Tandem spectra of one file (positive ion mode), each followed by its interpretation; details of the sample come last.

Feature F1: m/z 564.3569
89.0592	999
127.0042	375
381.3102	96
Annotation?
[M+NH4]+ of C24H50O13; best candidate, uncertain: dodecaethylene glycol, OCCOCCOCCOCCOCCOCCOCCOCCOCCOCCOCCOCCO. Class: Organooxygen compounds. It comes off at 3.5 min.
Ranked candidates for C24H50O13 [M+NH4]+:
dodecaethylene glycol, OCCOCCOCCOCCOCCOCCOCCOCCOCCOCCOCCOCCO (0.65)
none of these (0.35)

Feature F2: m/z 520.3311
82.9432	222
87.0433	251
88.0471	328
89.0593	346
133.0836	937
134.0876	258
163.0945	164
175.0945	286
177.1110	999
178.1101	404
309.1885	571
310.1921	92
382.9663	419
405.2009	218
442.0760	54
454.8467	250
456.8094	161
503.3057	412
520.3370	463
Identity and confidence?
Likely undecaethylene glycol, OCCOCCOCCOCCOCCOCCOCCOCCOCCOCCOCCO (C22H46O12, [M+NH4]+). Some main peaks are unassigned, so the spectrum may be mixed. It comes off at 3.7 min.

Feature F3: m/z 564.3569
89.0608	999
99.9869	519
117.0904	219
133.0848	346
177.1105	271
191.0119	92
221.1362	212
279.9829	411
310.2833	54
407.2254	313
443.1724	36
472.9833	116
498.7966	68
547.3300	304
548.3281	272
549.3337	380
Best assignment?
Ion formula probably C24H54NO13+. It comes off at 3.1 min.

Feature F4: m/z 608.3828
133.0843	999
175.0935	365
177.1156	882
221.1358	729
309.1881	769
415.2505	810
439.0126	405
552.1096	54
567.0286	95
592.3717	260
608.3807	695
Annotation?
Ion formula probably C26H58NO14+. It comes off at 4.6 min.

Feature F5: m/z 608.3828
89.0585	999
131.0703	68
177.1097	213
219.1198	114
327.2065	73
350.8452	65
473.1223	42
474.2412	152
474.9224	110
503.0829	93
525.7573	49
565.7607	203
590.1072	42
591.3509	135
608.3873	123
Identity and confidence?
Ion formula probably C26H58NO14+. It comes off at 2.9 min.

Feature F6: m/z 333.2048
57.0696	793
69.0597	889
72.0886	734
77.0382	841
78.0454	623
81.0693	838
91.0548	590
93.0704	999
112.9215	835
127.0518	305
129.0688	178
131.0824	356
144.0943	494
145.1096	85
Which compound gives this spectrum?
Ion formula probably C20H29O4+. It comes off at 4.4 min.

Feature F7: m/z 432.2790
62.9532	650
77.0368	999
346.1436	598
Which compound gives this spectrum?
The ion is C18H42NO10+. A better scan would help confirm this. Some main peaks are unassigned, so the spectrum may be mixed. It comes off at 3.4 min.

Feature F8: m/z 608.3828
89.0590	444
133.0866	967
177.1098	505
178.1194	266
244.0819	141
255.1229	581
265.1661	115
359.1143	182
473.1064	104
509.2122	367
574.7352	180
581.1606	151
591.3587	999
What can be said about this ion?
[M+NH4]+ of C26H54O14; probably HO-PEG13-OH, OCCOCCOCCOCCOCCOCCOCCOCCOCCOCCOCCOCCOCCO or a near isomer. It comes off at 4.1 min.
Ranked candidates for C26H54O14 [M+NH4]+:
HO-PEG13-OH, OCCOCCOCCOCCOCCOCCOCCOCCOCCOCCOCCOCCOCCO (0.35)
none of these (0.65)

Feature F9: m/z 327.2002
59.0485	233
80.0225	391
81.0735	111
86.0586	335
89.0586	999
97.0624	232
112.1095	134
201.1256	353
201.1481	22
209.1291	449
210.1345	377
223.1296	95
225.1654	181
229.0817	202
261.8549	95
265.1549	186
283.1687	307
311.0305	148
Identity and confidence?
Best structure, with high confidence: heptaethylene glycol, OCCOCCOCCOCCOCCOCCOCCO (C14H30O8, [M+H]+). Some main peaks are unassigned, so the spectrum may be mixed. It comes off at 4.0 min.

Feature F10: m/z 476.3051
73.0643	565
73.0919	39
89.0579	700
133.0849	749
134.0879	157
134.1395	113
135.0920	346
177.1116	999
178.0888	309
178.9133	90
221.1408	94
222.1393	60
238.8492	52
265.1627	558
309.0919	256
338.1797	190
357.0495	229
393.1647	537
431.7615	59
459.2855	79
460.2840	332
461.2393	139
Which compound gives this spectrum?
Likely decaethylene glycol, OCCOCCOCCOCCOCCOCCOCCOCCOCCOCCO (C20H42O11, [M+NH4]+). Some main peaks are unassigned, so the spectrum may be mixed. It comes off at 4.6 min.

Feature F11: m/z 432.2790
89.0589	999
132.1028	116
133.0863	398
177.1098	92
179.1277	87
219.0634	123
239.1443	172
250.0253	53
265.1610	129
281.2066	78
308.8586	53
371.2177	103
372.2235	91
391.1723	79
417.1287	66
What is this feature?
Ion formula probably C18H42NO10+. A better scan would help confirm this. It comes off at 4.1 min.

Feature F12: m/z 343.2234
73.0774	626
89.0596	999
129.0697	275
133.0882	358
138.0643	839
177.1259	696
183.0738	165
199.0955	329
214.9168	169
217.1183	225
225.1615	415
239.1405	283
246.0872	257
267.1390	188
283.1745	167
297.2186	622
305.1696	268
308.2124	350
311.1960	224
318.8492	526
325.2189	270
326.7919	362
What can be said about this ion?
Precursor loses CH4O to 311.1960, CH2O2 to 297.2186. Low-mass fragments fit 129.0697 C10H9+, 89.0596 C4H9O2+. It comes off at 3.4 min.

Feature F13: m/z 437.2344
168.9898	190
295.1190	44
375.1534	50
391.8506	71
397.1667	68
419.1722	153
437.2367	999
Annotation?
The ion is C18H38NaO10+. Another ion of the same compound would help confirm this. It comes off at 3.3 min.

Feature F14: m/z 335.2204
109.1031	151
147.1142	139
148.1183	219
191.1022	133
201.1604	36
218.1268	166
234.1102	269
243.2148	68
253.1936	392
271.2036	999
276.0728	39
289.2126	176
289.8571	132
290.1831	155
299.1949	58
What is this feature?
The ion is C20H31O4+. It comes off at 4.2 min.

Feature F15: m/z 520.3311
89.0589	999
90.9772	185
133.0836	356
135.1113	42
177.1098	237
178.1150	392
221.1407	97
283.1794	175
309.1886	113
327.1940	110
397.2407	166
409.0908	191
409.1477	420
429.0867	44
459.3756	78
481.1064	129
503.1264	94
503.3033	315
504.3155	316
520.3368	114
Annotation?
Likely undecaethylene glycol, OCCOCCOCCOCCOCCOCCOCCOCCOCCOCCOCCO (C22H46O12, [M+NH4]+). Some main peaks are unassigned, so the spectrum may be mixed. It comes off at 3.3 min.

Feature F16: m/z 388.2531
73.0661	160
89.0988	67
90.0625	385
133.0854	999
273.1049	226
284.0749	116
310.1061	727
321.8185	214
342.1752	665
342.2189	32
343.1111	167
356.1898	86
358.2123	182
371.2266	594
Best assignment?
The ion is C16H38NO9+. A better scan would help confirm this. Some main peaks are unassigned, so the spectrum may be mixed. It comes off at 3.5 min.

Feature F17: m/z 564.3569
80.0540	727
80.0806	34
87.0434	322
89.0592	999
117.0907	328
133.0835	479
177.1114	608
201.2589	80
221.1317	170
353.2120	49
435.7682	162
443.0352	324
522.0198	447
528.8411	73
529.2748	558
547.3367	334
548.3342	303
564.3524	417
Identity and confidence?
Likely dodecaethylene glycol, OCCOCCOCCOCCOCCOCCOCCOCCOCCOCCOCCOCCO (C24H50O13, [M+NH4]+). It comes off at 3.6 min.

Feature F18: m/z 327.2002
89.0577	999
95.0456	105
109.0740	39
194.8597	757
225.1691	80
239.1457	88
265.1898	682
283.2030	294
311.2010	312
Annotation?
Ion formula probably C14H31O8+. Some main peaks are unassigned, so the spectrum may be mixed. It comes off at 2.9 min.

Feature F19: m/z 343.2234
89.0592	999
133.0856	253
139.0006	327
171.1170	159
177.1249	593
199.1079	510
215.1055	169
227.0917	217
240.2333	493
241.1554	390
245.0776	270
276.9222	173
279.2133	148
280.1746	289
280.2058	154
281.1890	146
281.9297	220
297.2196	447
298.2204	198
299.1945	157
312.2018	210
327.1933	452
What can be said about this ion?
Ion formula probably C20H32NaO3+. A better scan would help confirm this. It comes off at 4.0 min.

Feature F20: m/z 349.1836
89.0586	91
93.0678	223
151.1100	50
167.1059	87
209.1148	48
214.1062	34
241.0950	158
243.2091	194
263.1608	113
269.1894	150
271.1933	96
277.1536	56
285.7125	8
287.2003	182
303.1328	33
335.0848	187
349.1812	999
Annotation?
Ion formula probably C14H30NaO8+. Another ion of the same compound would help confirm this. It comes off at 4.2 min.

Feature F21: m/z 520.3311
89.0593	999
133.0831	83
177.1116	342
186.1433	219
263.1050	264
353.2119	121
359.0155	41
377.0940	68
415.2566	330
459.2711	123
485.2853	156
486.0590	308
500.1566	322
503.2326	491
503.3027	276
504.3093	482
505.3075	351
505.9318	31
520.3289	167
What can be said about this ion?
Ion formula probably C22H50NO12+. It comes off at 4.4 min.

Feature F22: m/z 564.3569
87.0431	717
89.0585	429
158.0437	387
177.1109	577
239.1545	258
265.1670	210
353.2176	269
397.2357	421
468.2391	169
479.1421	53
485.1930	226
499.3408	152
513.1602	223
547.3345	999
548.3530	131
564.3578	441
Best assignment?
Ion formula probably C24H54NO13+. It comes off at 4.1 min.

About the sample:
Organism or sample type: Tolypocladium inflatum
Mass spectrometer: 6545 Q-TOF LC/MS
Preparation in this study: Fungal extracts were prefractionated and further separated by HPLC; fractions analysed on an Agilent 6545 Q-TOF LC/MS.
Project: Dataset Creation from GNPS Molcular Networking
